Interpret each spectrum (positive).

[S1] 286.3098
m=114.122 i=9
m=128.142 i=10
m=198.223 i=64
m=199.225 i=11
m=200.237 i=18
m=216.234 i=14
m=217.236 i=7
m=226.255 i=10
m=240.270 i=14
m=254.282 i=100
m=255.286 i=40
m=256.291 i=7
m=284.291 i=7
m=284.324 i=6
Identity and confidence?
Ion formula C18H40NO+; adduct and structure open. This scan alone may not settle the call. It comes off at 9.1 min.

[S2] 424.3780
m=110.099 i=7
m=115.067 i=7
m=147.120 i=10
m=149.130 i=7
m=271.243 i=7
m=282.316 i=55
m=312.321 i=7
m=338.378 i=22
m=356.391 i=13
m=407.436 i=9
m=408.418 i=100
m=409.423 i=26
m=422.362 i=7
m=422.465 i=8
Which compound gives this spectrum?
Best ion formula, uncertain: C26H50NO3+. Much of the strong signal is not assigned to this ion. It comes off at 9.3 min.

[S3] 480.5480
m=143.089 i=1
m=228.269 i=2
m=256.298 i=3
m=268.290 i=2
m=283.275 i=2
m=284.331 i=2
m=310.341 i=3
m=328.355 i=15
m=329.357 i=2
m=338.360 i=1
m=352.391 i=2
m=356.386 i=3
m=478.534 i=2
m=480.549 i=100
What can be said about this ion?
Best ion formula, uncertain: C33H70N+. This scan alone may not settle the call. It comes off at 9.3 min.

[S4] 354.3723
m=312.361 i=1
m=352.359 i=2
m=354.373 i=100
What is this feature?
Best ion formula, uncertain: C23H48NO+. It comes off at 9.3 min.

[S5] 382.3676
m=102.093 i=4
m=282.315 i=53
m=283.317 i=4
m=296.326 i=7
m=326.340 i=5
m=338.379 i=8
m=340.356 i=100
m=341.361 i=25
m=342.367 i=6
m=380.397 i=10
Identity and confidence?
Ion formula C24H48NO2+; adduct and structure open. This scan alone may not settle the call. It comes off at 9.3 min.

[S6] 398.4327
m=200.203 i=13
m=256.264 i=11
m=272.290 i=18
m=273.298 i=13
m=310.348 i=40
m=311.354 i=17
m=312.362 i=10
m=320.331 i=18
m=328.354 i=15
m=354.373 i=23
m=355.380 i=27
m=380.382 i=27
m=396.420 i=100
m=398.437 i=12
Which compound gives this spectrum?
Best ion formula, uncertain: C26H56NO+. This scan alone may not settle the call. It comes off at 9.3 min.

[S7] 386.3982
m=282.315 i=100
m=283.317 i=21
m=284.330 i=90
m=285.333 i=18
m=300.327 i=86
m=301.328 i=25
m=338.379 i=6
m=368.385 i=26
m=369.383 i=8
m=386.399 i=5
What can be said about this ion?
Ion C24H52NO2+, likely [M+H]+ of C24H51NO2; structure open. Confidence 0.71. It comes off at 9.3 min.
Peak assignments: 282.315: C19H40N+ | 284.330: C19H42N+ | 300.327: C19H42NO+ (loss of C5H10O) | 338.379: C23H48N+ (loss of CH4O2) | 386.399: C24H52NO2+ precursor

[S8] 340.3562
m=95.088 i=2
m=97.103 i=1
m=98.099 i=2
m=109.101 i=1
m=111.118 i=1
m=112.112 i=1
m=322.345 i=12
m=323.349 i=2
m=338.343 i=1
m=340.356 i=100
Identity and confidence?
Ion formula C22H46NO+; adduct and structure open. This scan alone may not settle the call. It comes off at 9.4 min.

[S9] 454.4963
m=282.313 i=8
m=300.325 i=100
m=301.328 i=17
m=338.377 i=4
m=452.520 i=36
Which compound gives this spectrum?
Best ion formula, uncertain: C30H64NO+. Confidence 0.81. It comes off at 9.4 min.
Peak assignments: 300.325: C19H42NO+

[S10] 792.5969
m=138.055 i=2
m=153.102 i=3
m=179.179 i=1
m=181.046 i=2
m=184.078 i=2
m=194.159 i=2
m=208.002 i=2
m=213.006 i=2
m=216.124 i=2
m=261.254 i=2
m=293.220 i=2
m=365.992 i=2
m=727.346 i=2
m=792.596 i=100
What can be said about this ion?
Best ion formula, uncertain: C44H83NNaO9+. Another ion of the same compound would help confirm this. It comes off at 9.5 min.

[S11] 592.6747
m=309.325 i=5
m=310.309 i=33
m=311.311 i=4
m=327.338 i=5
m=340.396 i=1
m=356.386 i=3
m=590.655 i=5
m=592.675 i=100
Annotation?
Best ion formula, uncertain: C41H86N+. It comes off at 9.5 min.

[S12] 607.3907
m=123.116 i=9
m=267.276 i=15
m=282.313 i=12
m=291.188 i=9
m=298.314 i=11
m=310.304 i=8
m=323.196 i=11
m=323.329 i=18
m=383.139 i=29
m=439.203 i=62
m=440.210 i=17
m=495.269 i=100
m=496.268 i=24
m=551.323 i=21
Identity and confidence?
Best ion formula, uncertain: C38H56O4P+. Confidence 0.82. It comes off at 9.6 min.
Peak assignments: 439.203: C26H32O4P+ | 440.210: C26H33O4P+• | 495.269: C30H40O4P+

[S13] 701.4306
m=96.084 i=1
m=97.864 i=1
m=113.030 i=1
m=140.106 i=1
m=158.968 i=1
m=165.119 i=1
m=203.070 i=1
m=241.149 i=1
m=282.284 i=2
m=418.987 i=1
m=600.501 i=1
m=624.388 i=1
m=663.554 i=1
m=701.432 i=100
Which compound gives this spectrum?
Best ion formula, uncertain: C42H63NaO5P+. Another ion of the same compound would help confirm this. It comes off at 9.6 min.

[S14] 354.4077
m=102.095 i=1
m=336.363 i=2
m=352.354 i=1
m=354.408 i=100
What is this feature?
Best ion formula, uncertain: C24H52N+. This scan alone may not settle the call. It comes off at 9.6 min.

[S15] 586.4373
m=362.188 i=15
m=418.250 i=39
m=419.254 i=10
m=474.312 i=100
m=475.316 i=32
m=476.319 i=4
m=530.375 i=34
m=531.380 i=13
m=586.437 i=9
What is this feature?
Ion C36H61NO3P+, likely [M+H]+ of C36H60NO3P; structure open. Confidence 0.83. It comes off at 9.7 min.
Peak assignments: 362.188: C20H29NO3P+ | 418.250: C24H37NO3P+ | 474.312: C28H45NO3P+ | 530.375: C32H53NO3P+ (loss of C4H8) | 586.437: C36H61NO3P+ precursor
Possible structures for C36H60NO3P [M+H]+ (probability): CCCCN(CCCC)P(=O)(Oc1ccc(C(C)(C)C)cc1C(C)(C)C)Oc1ccc(C(C)(C)C)cc1C(C)(C)C (in silico) (0.11) | CC(C)(C)c1cc(C(C)(C)C)c(OP(N)(=O)Oc2c(C(C)(C)C)cc(C(C)(C)C)cc2C(C)(C)C)c(C(C)(C)C)c1 (in silico) (0.03) | not listed (0.86)

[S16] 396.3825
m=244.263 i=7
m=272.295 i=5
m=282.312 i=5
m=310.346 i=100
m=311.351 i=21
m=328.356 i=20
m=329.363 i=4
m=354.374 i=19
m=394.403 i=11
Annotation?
Best ion formula, uncertain: C25H50NO2+. This scan alone may not settle the call. Confidence 0.82. It comes off at 9.7 min.
Peak assignments: 244.263: C15H34NO+ | 272.295: C17H38NO+ | 310.346: C21H44N+ (loss of C4H6O2) | 354.374: C23H48NO+ (loss of C2H2O)

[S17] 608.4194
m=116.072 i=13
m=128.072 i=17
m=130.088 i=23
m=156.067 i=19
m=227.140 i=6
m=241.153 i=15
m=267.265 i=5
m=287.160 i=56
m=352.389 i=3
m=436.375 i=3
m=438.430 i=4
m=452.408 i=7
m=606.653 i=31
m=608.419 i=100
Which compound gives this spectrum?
Best ion formula, uncertain: C36H60NNaO3P+. Another ion of the same compound would help confirm this. It comes off at 9.7 min.

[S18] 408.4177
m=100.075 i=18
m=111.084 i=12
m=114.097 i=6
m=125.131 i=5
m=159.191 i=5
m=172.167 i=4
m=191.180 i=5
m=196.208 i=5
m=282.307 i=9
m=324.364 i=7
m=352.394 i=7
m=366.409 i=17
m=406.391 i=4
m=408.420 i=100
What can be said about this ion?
Best ion formula, uncertain: C27H54NO+. This scan alone may not settle the call. It comes off at 9.8 min.

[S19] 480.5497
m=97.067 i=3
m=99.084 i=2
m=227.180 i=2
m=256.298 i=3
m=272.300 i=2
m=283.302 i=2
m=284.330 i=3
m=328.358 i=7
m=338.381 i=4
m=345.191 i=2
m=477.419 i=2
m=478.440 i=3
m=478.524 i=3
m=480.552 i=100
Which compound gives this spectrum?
Best ion formula, uncertain: C33H70N+. It comes off at 9.8 min.

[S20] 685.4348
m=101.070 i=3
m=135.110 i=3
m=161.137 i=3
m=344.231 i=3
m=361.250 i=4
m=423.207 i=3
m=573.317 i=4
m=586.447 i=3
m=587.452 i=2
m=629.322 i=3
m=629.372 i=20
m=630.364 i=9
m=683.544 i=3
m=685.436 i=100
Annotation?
Best ion formula, uncertain: C42H63NaO4P+. Another ion of the same compound would help confirm this. It comes off at 9.9 min.

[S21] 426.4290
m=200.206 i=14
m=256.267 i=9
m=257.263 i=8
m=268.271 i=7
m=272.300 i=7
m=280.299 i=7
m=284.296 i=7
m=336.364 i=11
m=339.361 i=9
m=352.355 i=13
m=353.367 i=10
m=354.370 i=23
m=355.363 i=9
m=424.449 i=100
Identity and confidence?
Best ion formula, uncertain: C27H56NO2+. This scan alone may not settle the call. Much of the strong signal is not assigned to this ion. It comes off at 9.9 min.

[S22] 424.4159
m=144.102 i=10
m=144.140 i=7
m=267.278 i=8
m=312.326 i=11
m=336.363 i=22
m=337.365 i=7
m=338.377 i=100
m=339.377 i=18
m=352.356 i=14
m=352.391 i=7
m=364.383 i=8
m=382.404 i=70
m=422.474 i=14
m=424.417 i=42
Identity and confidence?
Best ion formula, uncertain: C27H54NO2+. It comes off at 10.0 min.

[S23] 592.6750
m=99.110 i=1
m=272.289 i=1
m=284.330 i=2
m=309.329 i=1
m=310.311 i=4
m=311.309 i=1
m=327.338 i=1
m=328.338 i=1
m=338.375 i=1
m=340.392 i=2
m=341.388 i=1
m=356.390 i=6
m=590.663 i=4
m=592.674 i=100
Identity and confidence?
Ion formula C41H86N+; adduct and structure open. This scan alone may not settle the call. It comes off at 10.0 min.

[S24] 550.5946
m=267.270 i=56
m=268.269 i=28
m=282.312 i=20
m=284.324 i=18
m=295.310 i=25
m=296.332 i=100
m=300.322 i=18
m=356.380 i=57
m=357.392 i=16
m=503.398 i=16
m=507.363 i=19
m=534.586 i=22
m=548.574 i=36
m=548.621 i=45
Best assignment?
Best ion formula, uncertain: C37H76NO+. This scan alone may not settle the call. It comes off at 10.1 min.

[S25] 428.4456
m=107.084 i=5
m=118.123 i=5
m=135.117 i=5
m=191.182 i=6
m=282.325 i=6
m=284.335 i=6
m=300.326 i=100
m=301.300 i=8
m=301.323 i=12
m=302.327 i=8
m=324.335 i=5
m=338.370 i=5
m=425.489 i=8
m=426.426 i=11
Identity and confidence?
Best ion formula, uncertain: C27H58NO2+. Confidence 0.63. It comes off at 10.2 min.
Peak assignments: 118.123: C6H16NO+ | 135.117: C10H15+ | 300.326: C19H42NO+

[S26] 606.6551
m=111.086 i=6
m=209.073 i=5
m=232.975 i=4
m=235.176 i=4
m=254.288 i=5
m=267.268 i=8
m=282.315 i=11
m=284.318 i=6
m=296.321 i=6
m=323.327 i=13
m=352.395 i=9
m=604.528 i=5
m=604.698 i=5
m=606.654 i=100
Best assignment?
Likely siloxane background ion. This scan alone may not settle the call. Confidence 0.93. It comes off at 10.2 min.

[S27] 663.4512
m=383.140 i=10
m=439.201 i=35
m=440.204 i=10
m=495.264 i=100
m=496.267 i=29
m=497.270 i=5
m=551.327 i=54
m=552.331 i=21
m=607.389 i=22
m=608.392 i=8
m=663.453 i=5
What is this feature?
Ion formula C42H64O4P+; adduct and structure open. This scan alone may not settle the call. It comes off at 10.2 min.

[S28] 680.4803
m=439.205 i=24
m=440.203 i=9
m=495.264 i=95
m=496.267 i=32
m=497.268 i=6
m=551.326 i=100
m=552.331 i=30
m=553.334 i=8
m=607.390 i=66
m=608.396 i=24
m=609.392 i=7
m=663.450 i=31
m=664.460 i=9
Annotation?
Best ion formula, uncertain: C42H67NO4P+. It comes off at 10.3 min.

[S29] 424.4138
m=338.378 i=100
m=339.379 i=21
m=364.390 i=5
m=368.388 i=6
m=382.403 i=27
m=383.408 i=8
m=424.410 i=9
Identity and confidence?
Ion formula C27H54NO2+; adduct and structure open. This scan alone may not settle the call. Confidence 0.96. It comes off at 10.3 min.
Peak assignments: 338.378: C23H48N+ (loss of C4H6O2) | 368.388: C24H50NO+ (loss of C3H4O)

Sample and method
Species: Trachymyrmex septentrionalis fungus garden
Instrument: maXis
Study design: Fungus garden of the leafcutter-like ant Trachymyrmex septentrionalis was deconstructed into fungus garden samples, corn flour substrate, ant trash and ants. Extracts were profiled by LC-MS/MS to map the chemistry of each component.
Material: fungus garden
Extract: dichloromethane:methanol 2:1
Method: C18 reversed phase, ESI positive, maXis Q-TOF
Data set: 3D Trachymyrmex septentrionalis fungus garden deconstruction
